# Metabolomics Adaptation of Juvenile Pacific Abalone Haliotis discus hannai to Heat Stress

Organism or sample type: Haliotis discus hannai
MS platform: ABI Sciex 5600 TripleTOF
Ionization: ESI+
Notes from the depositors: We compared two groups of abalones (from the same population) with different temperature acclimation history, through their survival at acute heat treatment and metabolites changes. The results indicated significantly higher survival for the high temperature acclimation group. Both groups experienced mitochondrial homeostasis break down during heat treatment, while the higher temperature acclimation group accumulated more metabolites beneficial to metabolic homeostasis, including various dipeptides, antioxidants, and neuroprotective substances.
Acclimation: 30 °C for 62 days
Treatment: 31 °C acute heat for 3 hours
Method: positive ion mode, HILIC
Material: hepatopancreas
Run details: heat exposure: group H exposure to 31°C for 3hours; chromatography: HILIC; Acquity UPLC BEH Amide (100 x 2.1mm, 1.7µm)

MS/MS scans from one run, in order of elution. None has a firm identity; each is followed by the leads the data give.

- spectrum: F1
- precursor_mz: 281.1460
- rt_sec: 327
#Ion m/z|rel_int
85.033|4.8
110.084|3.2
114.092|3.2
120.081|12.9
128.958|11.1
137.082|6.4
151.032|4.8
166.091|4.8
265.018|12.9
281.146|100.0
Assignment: No confident formula. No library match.

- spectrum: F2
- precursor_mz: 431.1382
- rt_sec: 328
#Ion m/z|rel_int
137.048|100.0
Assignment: Ion formula probably C16H23N4O10+. Estimated probability 0.77.
Fragment ions: m/z 137.048 C5H5N4O+
Structure candidates for C16H22N4O10 [M+H]+, most likely first: O=c1[nH]cnc2c1ncn2C1OC(CO)C(OC2OC(CO)C(O)C(O)C2O)C1O, p=0.08 | O=c1[nH]cnc2c1ncn2C1OC(CO)C(O)C1OC1OC(CO)C(O)C(O)C1O, p=0.08 | something else, p=0.84

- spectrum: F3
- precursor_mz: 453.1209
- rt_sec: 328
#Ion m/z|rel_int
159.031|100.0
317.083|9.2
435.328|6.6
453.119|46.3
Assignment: Ion formula probably C16H22N4NaO10+. Another ion of the same compound would help confirm this. Estimated probability 0.75.
Fragment ions: m/z 317.083 C15H13N2O6+

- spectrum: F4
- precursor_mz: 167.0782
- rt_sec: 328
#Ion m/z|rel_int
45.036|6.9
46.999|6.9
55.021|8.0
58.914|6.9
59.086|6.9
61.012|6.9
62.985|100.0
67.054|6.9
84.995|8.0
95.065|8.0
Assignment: Small ions: 59.086 C4H11+. No confident formula. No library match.

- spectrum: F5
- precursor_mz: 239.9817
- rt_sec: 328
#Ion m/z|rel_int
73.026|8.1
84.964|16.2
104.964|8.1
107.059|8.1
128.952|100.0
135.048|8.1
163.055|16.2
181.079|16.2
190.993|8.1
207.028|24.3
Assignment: No confident formula. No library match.

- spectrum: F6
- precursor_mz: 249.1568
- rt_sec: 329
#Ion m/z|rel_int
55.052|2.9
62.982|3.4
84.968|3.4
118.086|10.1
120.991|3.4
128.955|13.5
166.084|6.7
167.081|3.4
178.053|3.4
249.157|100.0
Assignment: Small ions: 118.086 C5H12NO2+. No confident formula. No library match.

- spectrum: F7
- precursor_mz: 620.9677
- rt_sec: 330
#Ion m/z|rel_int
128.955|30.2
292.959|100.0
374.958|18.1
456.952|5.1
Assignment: Likely inorganic or metal-containing ion. Estimated probability 0.80.

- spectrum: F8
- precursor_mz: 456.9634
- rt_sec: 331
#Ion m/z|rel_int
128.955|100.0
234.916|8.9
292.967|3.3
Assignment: Likely inorganic or metal-containing ion. Estimated probability 0.80.

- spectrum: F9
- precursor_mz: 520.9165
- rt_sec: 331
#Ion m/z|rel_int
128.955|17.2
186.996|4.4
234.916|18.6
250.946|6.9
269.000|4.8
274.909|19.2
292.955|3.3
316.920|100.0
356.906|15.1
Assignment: Likely inorganic or metal-containing ion. Estimated probability 0.80.

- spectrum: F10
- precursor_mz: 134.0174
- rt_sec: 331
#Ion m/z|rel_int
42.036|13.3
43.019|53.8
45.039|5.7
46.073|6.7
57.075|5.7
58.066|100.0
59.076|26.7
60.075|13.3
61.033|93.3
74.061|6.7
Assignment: No confident formula. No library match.

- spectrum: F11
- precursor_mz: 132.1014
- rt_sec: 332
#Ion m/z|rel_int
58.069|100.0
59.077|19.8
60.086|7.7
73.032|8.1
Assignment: Ion formula probably C6H14NO2+. May be an in-source fragment. Some main peaks are unassigned, so the spectrum may be mixed.

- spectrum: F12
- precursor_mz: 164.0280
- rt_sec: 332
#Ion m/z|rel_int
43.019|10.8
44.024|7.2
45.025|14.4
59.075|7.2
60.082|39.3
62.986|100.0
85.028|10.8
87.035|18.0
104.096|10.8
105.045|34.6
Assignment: No confident formula. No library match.

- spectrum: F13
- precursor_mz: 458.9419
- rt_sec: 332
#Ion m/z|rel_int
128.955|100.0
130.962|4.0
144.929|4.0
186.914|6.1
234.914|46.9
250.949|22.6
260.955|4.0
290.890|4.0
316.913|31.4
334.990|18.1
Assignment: Likely inorganic or metal-containing ion. Estimated probability 0.80.

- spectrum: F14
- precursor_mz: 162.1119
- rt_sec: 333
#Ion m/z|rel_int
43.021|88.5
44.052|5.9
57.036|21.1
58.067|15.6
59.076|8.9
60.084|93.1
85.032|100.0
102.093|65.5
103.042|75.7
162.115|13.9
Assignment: Ion formula probably C7H16NO3+. The call may need more than this one scan. Some main peaks are unassigned, so the spectrum may be mixed.

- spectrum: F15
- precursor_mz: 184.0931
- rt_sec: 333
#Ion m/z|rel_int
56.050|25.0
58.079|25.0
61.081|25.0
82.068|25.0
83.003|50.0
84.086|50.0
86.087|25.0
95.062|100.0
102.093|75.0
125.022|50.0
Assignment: Mass differences fit C3H9N to 125.022. Small ions: 95.062 C5H7N2+, 56.050 C3H6N+. No confident formula. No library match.

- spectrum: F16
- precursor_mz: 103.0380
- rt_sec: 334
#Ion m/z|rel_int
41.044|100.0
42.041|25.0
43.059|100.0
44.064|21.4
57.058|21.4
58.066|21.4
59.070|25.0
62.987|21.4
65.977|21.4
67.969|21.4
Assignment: Likely formula C4H6O3 ([M+H]+, ion C4H7O3+). Some main peaks are unassigned, so the spectrum may be mixed.

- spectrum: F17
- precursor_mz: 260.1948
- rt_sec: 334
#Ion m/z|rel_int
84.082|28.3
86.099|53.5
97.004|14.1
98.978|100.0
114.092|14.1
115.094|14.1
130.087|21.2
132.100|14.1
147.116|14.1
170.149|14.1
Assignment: No confident formula. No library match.

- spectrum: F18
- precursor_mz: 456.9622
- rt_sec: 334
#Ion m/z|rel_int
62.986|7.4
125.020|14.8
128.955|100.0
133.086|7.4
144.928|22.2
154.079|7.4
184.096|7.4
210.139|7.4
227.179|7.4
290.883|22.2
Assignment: Likely inorganic or metal-containing ion. A better scan would help confirm this. Estimated probability 0.78.

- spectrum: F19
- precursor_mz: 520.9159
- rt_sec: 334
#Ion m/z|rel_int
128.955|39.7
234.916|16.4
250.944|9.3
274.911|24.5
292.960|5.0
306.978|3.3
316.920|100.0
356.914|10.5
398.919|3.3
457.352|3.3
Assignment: Likely inorganic or metal-containing ion. Estimated probability 0.80.

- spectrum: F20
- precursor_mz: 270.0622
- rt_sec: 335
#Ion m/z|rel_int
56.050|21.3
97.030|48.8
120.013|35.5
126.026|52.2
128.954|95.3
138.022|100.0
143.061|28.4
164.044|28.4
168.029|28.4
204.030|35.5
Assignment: Ion formula probably C8H16NO7S+. Another ion of the same compound would help confirm this. Estimated probability 0.86.
Fragment ions: m/z 56.050 C3H6N+ | m/z 97.030 C5H5O2+ | m/z 120.013 C3H6NO2S+ | m/z 138.022 C3H8NO3S+ | m/z 168.029 C7H6NO4+

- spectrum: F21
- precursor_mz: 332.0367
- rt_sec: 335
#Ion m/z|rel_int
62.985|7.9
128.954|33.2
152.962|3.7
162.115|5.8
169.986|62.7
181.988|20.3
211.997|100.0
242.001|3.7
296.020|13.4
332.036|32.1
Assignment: Mass differences fit 2 H2O to 296.020, C6H10O5 to 169.986. No confident formula. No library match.

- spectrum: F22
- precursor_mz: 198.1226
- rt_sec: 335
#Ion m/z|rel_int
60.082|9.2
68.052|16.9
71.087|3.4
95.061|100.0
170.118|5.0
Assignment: Tentatively Hercynine, C[N+](C)(C)C(Cc1cnc[nH]1)C(=O)[O-] (C9H15N3O2, [M+H]+). The call may need more than this one scan. Estimated probability 0.50.
Fragment ions: m/z 60.082 C3H10N+ | m/z 95.061 C5H7N2+
Structure candidates for C9H15N3O2 [M+H]+, most likely first: Hercynine, C[N+](C)(C)C(Cc1cnc[nH]1)C(=O)[O-], p=0.50 | something else, p=0.50

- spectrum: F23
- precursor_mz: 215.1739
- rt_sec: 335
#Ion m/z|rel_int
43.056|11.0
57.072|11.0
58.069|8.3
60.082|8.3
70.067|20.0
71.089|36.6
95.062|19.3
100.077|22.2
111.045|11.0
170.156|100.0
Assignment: [M+H]+ of C11H22N2O2; a weak lead is N'-pentylhexanediamide, CCCCCNC(=O)CCCCC(N)=O or something close to it. Class: Fatty Acyls. Estimated probability 0.52.
Fragment ions: m/z 60.082 C3H10N+ | m/z 70.067 C4H8N+ | m/z 95.062 C5H7N2+ | m/z 100.077 C5H10NO+ | m/z 111.045 C6H7O2+ | m/z 170.156 C10H20NO+
Structure candidates for C11H22N2O2 [M+H]+, most likely first: N'-pentylhexanediamide, CCCCCNC(=O)CCCCC(N)=O, p=0.47 | something else, p=0.53

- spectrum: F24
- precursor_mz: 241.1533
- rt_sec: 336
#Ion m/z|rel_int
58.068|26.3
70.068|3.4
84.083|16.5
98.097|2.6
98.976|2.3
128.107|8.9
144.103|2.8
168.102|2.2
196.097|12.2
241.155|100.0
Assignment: Ion formula C12H21N2O3+; adduct and structure open. Class: Carboxylic acids and derivatives. Estimated probability 1.00.
Fragment ions: m/z 84.083 C5H10N+ | m/z 98.097 C6H12N+ | m/z 128.107 C7H14NO+ | m/z 144.103 C7H14NO2+ | m/z 168.102 C9H14NO2+ | m/z 196.097 C10H14NO3+ | m/z 241.155 C12H21N2O3+ (precursor)
Structure candidates, most likely first: N,N-dimethyl-prolyl-proline, C[N+]1(C)CCCC1C(=O)N1CCCC1C(=O)O as [M]+, p=0.30 | CN(C)CCC=CC(=O)N1CCCC1C(=O)O as [M+H]+ (in silico), p=0.03 | something else, p=0.67

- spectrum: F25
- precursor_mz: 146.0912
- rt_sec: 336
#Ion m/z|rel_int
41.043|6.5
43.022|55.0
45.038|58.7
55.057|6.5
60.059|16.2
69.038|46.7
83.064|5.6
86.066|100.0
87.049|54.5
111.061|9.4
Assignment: Tentatively 4-guanidinobutanoic acid, NC(N)=NCCCC(=O)O (C5H11N3O2, [M+H]+). Some main peaks are unassigned, so the spectrum may be mixed.

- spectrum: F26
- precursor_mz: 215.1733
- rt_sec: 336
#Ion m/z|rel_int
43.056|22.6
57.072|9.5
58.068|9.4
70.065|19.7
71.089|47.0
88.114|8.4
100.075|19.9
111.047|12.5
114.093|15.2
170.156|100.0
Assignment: [M+H]+ of C11H22N2O2; a weak lead is N'-pentylhexanediamide, CCCCCNC(=O)CCCCC(N)=O or something close to it. Class: Fatty Acyls. Estimated probability 0.52.
Fragment ions: m/z 70.065 C4H8N+ | m/z 88.114 C5H14N+ | m/z 100.075 C5H10NO+ | m/z 114.093 C6H12NO+ | m/z 170.156 C10H20NO+
Structure candidates for C11H22N2O2 [M+H]+, most likely first: N'-pentylhexanediamide, CCCCCNC(=O)CCCCC(N)=O, p=0.48 | something else, p=0.52

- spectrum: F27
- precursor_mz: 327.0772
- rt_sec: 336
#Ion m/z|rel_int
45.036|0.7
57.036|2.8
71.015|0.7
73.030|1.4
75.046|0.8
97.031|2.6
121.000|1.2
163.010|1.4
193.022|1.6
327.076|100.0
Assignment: Small ions: 73.030 C3H5O2+. No confident formula. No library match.

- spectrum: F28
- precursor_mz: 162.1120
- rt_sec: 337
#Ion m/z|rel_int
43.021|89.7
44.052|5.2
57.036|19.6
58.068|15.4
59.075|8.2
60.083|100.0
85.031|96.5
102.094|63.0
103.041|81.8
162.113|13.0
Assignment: Ion formula probably C7H16NO3+. The call may need more than this one scan. Some main peaks are unassigned, so the spectrum may be mixed.

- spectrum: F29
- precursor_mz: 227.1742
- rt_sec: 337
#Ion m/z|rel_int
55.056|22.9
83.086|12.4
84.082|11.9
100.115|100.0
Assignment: Ion formula probably C12H23N2O2+. The call may need more than this one scan. Some main peaks are unassigned, so the spectrum may be mixed.

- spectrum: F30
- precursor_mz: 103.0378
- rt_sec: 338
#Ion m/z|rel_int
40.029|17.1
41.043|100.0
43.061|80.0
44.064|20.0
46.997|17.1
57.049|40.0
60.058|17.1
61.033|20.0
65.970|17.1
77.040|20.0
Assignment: Ion formula probably C4H7O3+. A better scan would help confirm this. Some main peaks are unassigned, so the spectrum may be mixed.

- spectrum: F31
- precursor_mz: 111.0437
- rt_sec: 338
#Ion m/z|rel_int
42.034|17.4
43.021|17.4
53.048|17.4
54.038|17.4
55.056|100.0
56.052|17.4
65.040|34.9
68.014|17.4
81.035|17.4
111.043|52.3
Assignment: Mass differences fit CH2O to 81.035, CH2O2 to 65.040. Small ions: 68.014 C3H2NO+, 65.040 C5H5+, 55.056 C4H7+, 42.034 C2H4N+. No confident formula. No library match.

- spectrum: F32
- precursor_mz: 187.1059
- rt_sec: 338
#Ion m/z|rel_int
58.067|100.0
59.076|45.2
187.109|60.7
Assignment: Likely formula C8H15N2O3 ([M]+, ion C8H15N2O3+). Class: Carboxylic acids and derivatives. Estimated probability 0.84.
Fragment ions: m/z 58.067 C3H8N+ | m/z 187.109 C8H15N2O3+ (precursor)
Structure candidates for C8H15N2O3 [M]+, most likely first: C[N+](C)(C)N1C(=O)CCC1C(=O)O (in silico), p=0.16 | C[N+](C)(C)C1CC(C(=O)O)NC1=O (in silico), p=0.03 | something else, p=0.81

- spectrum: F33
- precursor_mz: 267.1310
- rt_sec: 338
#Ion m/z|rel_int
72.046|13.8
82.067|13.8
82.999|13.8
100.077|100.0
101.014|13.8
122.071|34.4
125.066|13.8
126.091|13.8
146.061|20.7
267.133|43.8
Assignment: Likely formula C11H20N2O4 ([M+Na]+, ion C11H20N2NaO4+). Class: Carboxylic acids and derivatives. Another ion of the same compound would help confirm this. Estimated probability 0.81.
Fragment ions: m/z 72.046 C3H6NO+ | m/z 82.067 C5H8N+ | m/z 100.077 C5H10NO+ | m/z 126.091 C5H13NNaO+ | m/z 146.061 C9H8NO+ | m/z 267.133 C11H20N2NaO4+ (precursor)

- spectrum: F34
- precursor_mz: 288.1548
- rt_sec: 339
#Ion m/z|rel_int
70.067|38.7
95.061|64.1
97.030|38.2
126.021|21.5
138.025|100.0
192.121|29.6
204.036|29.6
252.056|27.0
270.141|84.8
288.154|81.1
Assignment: Small ions: 70.067 C4H8N+. Commonly read as 70.067 (proline immonium), though other structures fit. No confident formula. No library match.
